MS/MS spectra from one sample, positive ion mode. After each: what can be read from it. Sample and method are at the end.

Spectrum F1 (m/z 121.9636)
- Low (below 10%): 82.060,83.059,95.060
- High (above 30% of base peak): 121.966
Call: Reads as inorganic or metal-containing ion. This scan alone may not settle the call. It comes off at 9.7 min.

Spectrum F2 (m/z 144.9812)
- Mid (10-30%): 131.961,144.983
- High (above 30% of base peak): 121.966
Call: Reads as inorganic or metal-containing ion. It comes off at 9.7 min.

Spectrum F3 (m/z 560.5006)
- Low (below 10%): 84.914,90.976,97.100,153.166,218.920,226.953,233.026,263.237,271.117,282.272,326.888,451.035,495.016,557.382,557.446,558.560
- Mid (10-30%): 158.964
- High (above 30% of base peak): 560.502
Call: Tentative composition C36H66NO3+. This scan alone may not settle the call. It comes off at 9.7 min.

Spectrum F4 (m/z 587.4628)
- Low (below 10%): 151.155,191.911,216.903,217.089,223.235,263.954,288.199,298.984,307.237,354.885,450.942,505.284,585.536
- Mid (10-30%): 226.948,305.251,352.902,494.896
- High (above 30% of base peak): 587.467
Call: Tentative composition C37H63O5+. This scan alone may not settle the call. It comes off at 9.8 min.

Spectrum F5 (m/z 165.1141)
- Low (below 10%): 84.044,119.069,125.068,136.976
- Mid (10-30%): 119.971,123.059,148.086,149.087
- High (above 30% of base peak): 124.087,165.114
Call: Tentative composition C8H13N4+. This scan alone may not settle the call. It comes off at 9.4 min.
Peaks:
  165.114 C8H13N4+ precursor
  148.086 C8H10N3+ (loss of NH3)
  124.087 C6H10N3+ (loss of C2H3N)

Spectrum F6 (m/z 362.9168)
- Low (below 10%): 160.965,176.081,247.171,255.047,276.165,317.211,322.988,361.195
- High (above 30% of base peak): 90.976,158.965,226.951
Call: Reads as inorganic or metal-containing ion. It comes off at 9.8 min.

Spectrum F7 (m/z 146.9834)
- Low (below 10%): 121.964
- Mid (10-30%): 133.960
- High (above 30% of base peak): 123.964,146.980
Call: Reads as inorganic or metal-containing ion. It comes off at 9.8 min.

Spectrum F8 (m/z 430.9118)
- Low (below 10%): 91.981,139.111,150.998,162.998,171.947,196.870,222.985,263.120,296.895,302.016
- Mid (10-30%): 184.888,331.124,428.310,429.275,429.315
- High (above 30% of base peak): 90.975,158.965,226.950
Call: Reads as inorganic or metal-containing ion. This scan alone may not settle the call. It comes off at 9.6 min.

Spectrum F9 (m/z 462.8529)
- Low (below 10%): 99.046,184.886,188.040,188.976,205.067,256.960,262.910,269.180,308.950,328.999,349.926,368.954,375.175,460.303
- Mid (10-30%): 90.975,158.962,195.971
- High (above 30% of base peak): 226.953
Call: Probably not a sample metabolite as such: salt cluster ion, C4H8O10Cl2Na6K+. This scan alone may not settle the call. It comes off at 9.6 min.

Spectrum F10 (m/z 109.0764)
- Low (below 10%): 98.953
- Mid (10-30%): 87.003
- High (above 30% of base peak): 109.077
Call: Tentative composition C6H9N2+. This scan alone may not settle the call. It comes off at 9.3 min.

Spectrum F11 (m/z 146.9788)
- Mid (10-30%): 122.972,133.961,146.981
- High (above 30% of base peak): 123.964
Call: Reads as inorganic or metal-containing ion. It comes off at 9.8 min.

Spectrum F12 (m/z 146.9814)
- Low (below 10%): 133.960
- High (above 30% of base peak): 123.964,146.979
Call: Reads as inorganic or metal-containing ion. It comes off at 9.4 min.

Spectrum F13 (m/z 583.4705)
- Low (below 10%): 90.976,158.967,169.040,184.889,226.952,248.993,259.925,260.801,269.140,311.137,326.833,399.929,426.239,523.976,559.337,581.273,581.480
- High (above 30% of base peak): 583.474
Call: Tentative composition C36H64NaO4+. Another ion of the same compound would help confirm this. It comes off at 9.7 min.

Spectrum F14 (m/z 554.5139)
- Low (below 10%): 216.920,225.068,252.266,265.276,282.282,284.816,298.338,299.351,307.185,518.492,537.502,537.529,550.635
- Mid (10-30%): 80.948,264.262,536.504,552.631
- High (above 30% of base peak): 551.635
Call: Tentative composition C34H68NO4+. Some main peaks are unassigned, so the spectrum may be mixed. It comes off at 9.4 min.

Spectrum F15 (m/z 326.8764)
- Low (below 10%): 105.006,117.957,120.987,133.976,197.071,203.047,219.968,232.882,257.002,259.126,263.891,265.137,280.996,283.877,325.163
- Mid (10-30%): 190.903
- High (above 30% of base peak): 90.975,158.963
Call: Probably not a sample metabolite as such: salt cluster ion, C2H4O4Cl2F3Na3K+. This scan alone may not settle the call. It comes off at 9.9 min.

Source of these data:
Sample origin: Homo sapiens
Instrument: impact
Run details: extract: ethanol-water (9:1); material: feces; method: C18 reverse phase, ESI positive, Maxis Impact HD; time: day 12; clinical group: healthy
Data set: Malawi Legume Study
Keywords: Stool, metabolomics
Accession: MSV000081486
